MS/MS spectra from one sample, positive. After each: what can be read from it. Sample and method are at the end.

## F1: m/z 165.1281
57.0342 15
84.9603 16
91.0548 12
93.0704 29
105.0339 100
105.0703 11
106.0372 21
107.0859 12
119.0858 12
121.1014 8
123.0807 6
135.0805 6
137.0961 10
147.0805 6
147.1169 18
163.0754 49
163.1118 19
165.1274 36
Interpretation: Ion C11H17O+, likely [M+H]+ of C11H16O; structure open. Retention time: 7.6 min.

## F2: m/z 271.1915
95.0861 26 C7H11+
109.1016 68 C8H13+
119.0858 28 C9H11+
149.1326 100 C11H17+
157.1013 27 C12H13+
183.1170 33 C14H15+
185.0963 31
189.1639 35 C14H21+
197.0963 26
197.1327 28
199.1119 26
211.1120 56
211.1483 27
213.0913 37
213.1276 34
225.1276 27
229.1225 26
253.1799 29 C15H25O3+
Interpretation: Best ion formula, uncertain: C15H27O4+. Retention time: 7.7 min.

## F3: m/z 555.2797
69.0706 7 C5H9+
81.0706 8 C6H9+
83.0862 6 C6H11+
95.0861 8 C7H11+
107.0859 6 C8H11+
109.1016 9 C8H13+
123.1172 9 C9H15+
126.0221 100 C2H8NO3S+
259.2420 7 C19H31+
277.2524 16 C19H33O+
278.1414 16 C18H18N2O+•
290.1424 8 C13H24NO4S+
306.1730 6 C14H28NO4S+
320.1888 7 C15H30NO4S+
402.2673 91 C21H40NO4S+
403.2713 20
412.2512 6 C22H38NO4S+
430.2622 17 C22H40NO5S+
Interpretation: Ion C24H47N2O8S2+, likely [M+H]+ of C24H46N2O8S2; structure open. Retention time: 7.3 min.

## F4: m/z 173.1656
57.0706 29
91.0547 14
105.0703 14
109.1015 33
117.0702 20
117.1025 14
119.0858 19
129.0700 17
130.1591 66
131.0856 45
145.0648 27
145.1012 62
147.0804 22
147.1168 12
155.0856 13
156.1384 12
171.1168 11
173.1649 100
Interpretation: Ion C9H21N2O+, likely [M+H]+ of C9H20N2O; structure open. Retention time: 7.4 min.

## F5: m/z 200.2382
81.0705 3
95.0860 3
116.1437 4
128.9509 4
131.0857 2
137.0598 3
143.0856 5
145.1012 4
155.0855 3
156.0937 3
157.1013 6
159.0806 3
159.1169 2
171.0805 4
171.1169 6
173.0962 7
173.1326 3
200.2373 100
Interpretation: Best ion formula, uncertain: C13H30N+. Retention time: 7.4 min.

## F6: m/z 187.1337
67.0549 7 C5H7+
95.0860 4 C7H11+
109.1015 100 C8H13+
110.1049 7
127.1119 5 C8H15O+
131.0857 7
137.0961 6 C9H13O+
143.0857 5
145.1013 7
155.1066 6 C9H15O2+
157.1013 4
159.0805 10
159.1168 10
161.0960 4
172.0883 3
173.1173 9 C9H17O3+
185.0962 7
185.1326 8
Interpretation: Ion C10H19O3+, likely [M+H]+ of C10H18O3; structure open. Retention time: 7.4 min.

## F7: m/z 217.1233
131.0856 12 C10H11+
143.0856 11 C11H11+
145.1012 14 C11H13+
157.1013 28 C12H13+
159.0805 15 C11H11O+
159.1168 17 C12H15+
161.0961 11 C11H13O+
171.1169 25 C13H15+
173.0962 16 C12H13O+
173.1326 12 C13H17+
175.1118 17 C12H15O+
189.0910 15 C12H13O2+
189.1274 18 C13H17O+
199.1118 13 C14H15O+
201.1485 40
215.1068 19
215.1432 16
217.1223 100 C14H17O2+ precursor
Interpretation: Ion formula C14H17O2+; adduct and structure open. Retention time: 7.3 min.

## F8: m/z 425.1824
59.0498 100 C3H7O+
83.0498 22 C5H7O+
117.0912 38 C6H13O2+
241.1221 22 C16H17O2+
243.1018 24 C15H15O3+
271.1327 23 C17H19O3+
273.1119 25 C16H17O4+
287.1271 25
301.1431 24 C18H21O4+
315.1223 28 C18H19O5+
329.1373 28
331.1539 25 C19H23O5+
347.1473 30
375.1432 37 C20H23O7+
389.1592 30 C21H25O7+
391.1746 40
407.1699 38 C21H27O8+
409.1856 27
Interpretation: Best ion formula, uncertain: C21H29O9+. Retention time: 7.2 min.

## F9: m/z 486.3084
81.0704 9 C6H9+
83.0497 5 C5H7O+
95.0859 5 C7H11+
101.0238 14 C4H5O3+
109.0651 5 C7H9O+
121.0652 5 C8H9O+
123.1171 19 C9H15+
125.0599 5 C7H9O2+
145.0496 11 C6H9O4+
173.0963 5 C12H13O+
202.1077 6 C9H16NO4+
243.1019 5 C15H15O3+
244.1543 100 C12H22NO4+
245.1577 12
270.1703 5 C14H24NO4+
313.2737 9 C19H37O3+
419.1706 5
486.3073 47 C25H44NO8+ precursor
Interpretation: Best ion formula, uncertain: C25H44NO8+. Retention time: 7.4 min.
Chance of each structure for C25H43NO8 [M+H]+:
- CC(C)OC(=O)CCC(=O)OCCN1C(C)(C)CC(OC(=O)CCC(=O)OC(C)C)CC1(C)C (in silico), p=0.11
- none of these, p=0.89

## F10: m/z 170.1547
69.0706 18 C5H9+
81.0705 22 C6H9+
85.0290 11
95.0861 12 C7H11+
107.0860 9 C8H11+
109.0652 36
109.1016 12 C8H13+
111.0808 10 C7H11O+
123.0807 11
123.1171 11 C9H15+
128.9510 17
135.1169 15 C10H15+
141.0699 9
141.1275 9 C9H17O+
143.0856 20
153.1275 20 C10H17O+
156.0936 20
170.1540 100 C10H20NO+ precursor
Interpretation: Ion formula C10H20NO+; adduct and structure open. Retention time: 7.5 min.

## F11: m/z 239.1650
57.0343 5 C3H5O+
59.0499 65 C3H7O+
81.0705 2
105.0339 73 C7H5O+
106.0373 6
117.0913 5 C6H13O2+
121.1014 3
123.0444 3
123.0807 4
133.1013 2
135.1170 2
163.0754 100
164.0788 10
175.1483 3
207.1018 2
211.1695 6 C13H23O2+
221.1538 2
239.1642 24 C14H23O3+ precursor
Interpretation: Ion C14H23O3+, likely [M+H]+ of C14H22O3; structure open. A better scan would help confirm this. Retention time: 7.6 min.

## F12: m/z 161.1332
79.0549 5 C6H7+
81.0705 6 C6H9+
91.0548 13 C7H7+
93.0704 8 C7H9+
105.0339 57
105.0703 27 C8H9+
107.0860 5 C8H11+
117.0702 6 C9H9+
119.0858 34 C9H11+
131.0857 5 C10H11+
133.0650 10
133.1013 35 C10H13+
135.0806 7
143.0857 6
145.1017 4 C11H13+
159.0806 5
159.1170 20
161.1326 100 C12H17+ precursor
Interpretation: Best ion formula, uncertain: C12H17+. Retention time: 7.6 min.

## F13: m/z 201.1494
81.0705 76 C6H9+
83.0861 34 C6H11+
95.0860 68 C7H11+
97.1016 21 C7H13+
105.0703 19 C8H9+
107.0859 29 C8H11+
137.1325 85 C10H17+
143.0857 19
145.1013 23
147.1169 54 C11H15+
157.1014 26
159.0806 17
159.1169 16
173.0962 32
173.1326 18
183.1380 19 C11H19O2+
199.1118 25
201.1485 100 C11H21O3+ precursor
Interpretation: Ion C11H21O3+, likely [M+H]+ of C11H20O3; structure open. Retention time: 7.3 min.

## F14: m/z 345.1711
149.0962 15 C10H13O+
211.1120 14 C15H15O+
215.1069 15 C14H15O2+
225.1278 15 C16H17O+
241.1225 16 C16H17O2+
261.1489 17 C16H21O3+
267.1379 14 C18H19O2+
269.1174 13 C17H17O3+
271.1331 13 C17H19O3+
281.1534 18 C19H21O2+
283.1691 14 C19H23O2+
285.1120 15 C17H17O4+
285.1485 19 C18H21O3+
299.1642 22 C19H23O3+
327.1597 52 C20H23O4+
343.1530 22
343.1917 19
345.1689 100 C20H25O5+ precursor
Interpretation: Ion C20H25O5+, likely [M+H]+ of C20H24O5; structure open. Retention time: 7.6 min.

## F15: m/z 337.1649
161.0963 6 C11H13O+
173.0966 6 C12H13O+
177.0910 6 C11H13O2+
201.0911 7 C13H13O2+
203.1070 7 C13H15O2+
217.1227 8 C14H17O2+
231.1014 6 C14H15O3+
231.1384 6 C15H19O2+
235.1328 8 C14H19O3+
245.1172 7 C15H17O3+
259.1332 9 C16H19O3+
277.1434 8
303.1585 6
305.1380 7 C15H22NaO5+
319.1533 9 C16H24NaO5+
335.1469 7
335.1830 8
337.1624 100 C16H26NaO6+ precursor
Interpretation: Ion C16H26NaO6+, likely [M+Na]+ of C16H26O6; structure open. Another ion of the same compound would help confirm this. Retention time: 7.7 min.

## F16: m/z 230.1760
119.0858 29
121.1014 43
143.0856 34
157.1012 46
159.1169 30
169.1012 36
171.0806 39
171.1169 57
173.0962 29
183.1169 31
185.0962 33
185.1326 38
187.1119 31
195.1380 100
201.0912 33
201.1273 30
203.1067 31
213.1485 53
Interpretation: Ion C12H24NO3+, likely [M+NH4]+ of C12H20O3; structure open. Retention time: 7.3 min.

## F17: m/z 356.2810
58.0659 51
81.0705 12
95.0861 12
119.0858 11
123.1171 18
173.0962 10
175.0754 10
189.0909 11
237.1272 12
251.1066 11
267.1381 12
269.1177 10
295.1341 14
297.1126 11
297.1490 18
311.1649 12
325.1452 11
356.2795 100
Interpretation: Best ion formula, uncertain: C20H38NO4+. Retention time: 7.7 min.

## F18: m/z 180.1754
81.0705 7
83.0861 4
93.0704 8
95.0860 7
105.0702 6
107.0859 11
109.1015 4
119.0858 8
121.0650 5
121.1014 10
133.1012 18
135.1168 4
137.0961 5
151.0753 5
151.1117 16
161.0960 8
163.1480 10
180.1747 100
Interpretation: Ion formula C12H22N+; adduct and structure open. Retention time: 7.3 min.

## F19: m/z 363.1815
201.0909 25 C13H13O2+
215.1072 30 C14H15O2+
227.1066 28 C15H15O2+
229.1224 28 C15H17O2+
241.1222 29 C16H17O2+
243.1015 30 C15H15O3+
243.1381 25 C16H19O2+
257.1174 25 C16H17O3+
271.1328 27 C17H19O3+
285.1485 34 C18H21O3+
287.1276 29 C17H19O4+
303.1221 28 C17H19O5+
303.1587 39 C18H23O4+
331.1540 38 C19H23O5+
345.1689 42
347.1479 27
361.1624 32
363.1795 100 C20H27O6+ precursor
Interpretation: Ion C20H27O6+, likely [M+H]+ of C20H26O6; structure open. Retention time: 7.3 min.

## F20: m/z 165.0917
79.0548 3
84.9603 5
91.0548 4
93.0704 8 C7H9+
95.0496 3
105.0339 100 C7H5O+
105.0703 4
106.0372 21
107.0859 4
119.0858 29 C9H11+
120.0890 3
121.1014 6 C9H13+
123.0806 9 C8H11O+
137.0961 11 C9H13O+
147.0805 10 C10H11O+
163.0754 42
163.1117 12
165.0910 25 C10H13O2+ precursor
Interpretation: Ion C10H13O2+, likely [M+H]+ of C10H12O2; structure open. Retention time: 7.4 min.

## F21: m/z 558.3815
62.0409 2
81.0705 2 C6H9+
91.0549 2 C7H7+
95.0861 2 C7H11+
96.0813 6 C6H10N+
107.0859 3 C8H11+
119.0857 2 C9H11+
121.1014 3 C9H13+
123.0807 2 C8H11O+
131.0857 2 C10H11+
133.1012 2 C10H13+
148.1122 36 C10H14N+
149.1157 2
150.1280 3 C10H16N+
161.0962 2 C11H13O+
166.1228 2 C10H16NO+
209.1354 3
558.3798 100 C33H52NO6+ precursor
Interpretation: Best ion formula, uncertain: C33H52NO6+. Retention time: 7.7 min.

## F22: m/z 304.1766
119.0858 27 C9H11+
157.1013 30 C12H13+
171.1170 35 C13H15+
173.0965 33 C12H13O+
195.1017 63 C11H15O3+
199.1120 31
201.0912 29 C13H13O2+
217.1225 34
227.1069 29
229.1225 36
237.1122 67 C13H17O4+
243.1019 41
243.1379 51
245.1174 54
259.1333 31
269.1385 100 C14H21O5+
285.1487 32
287.1645 40
Interpretation: Best ion formula, uncertain: C14H26NO6+. Retention time: 7.3 min.

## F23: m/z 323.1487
157.1013 8 C12H13+
161.0963 8 C11H13O+
173.0963 9 C12H13O+
175.1118 9 C12H15O+
189.0911 9 C12H13O2+
201.0911 8 C13H13O2+
203.1066 12 C13H15O2+
217.1225 8 C14H17O2+
231.1019 10 C14H15O3+
245.1173 11 C15H17O3+
247.1331 10 C15H19O3+
258.1124 26
263.1277 15
291.1226 9 C14H20NaO5+
305.1747 9
307.1527 10
321.1677 10
323.1467 100 C15H24NaO6+ precursor
Interpretation: Ion C15H24NaO6+, likely [M+Na]+ of C15H24O6; structure open. Another ion of the same compound would help confirm this. Retention time: 7.4 min.

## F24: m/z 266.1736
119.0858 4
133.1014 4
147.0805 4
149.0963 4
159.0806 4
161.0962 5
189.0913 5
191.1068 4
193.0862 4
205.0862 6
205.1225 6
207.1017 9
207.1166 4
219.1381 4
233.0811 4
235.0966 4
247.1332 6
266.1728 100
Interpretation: Best ion formula, uncertain: C13H25NNaO3+. Another ion of the same compound would help confirm this. Retention time: 7.3 min.

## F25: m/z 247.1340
145.1013 18 C11H13+
149.0598 21 C9H9O2+
157.1013 14 C12H13+
159.0806 18 C11H11O+
159.1169 20 C12H15+
161.0961 16 C11H13O+
173.0963 18 C12H13O+
185.0963 14 C13H13O+
187.0755 26 C12H11O2+
187.1118 34 C13H15O+
189.0911 28 C12H13O2+
201.1275 17 C14H17O+
203.1067 14 C13H15O2+
229.1224 15 C15H17O2+
245.1175 26
245.1537 21
245.2095 60
247.1328 100 C15H19O3+ precursor
Interpretation: Ion formula C15H19O3+; adduct and structure open. Retention time: 7.2 min.

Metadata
Listed for the study as a whole: Synechococcus, environmental samples
Acquired on: Q Exactive HF-X
Preparation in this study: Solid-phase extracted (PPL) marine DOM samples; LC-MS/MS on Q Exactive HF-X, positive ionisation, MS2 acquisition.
Method: positive mode, MS2, Q Exactive HF-X
Project: DOM Interlab-LCMS 2021 - lab 18
Accession: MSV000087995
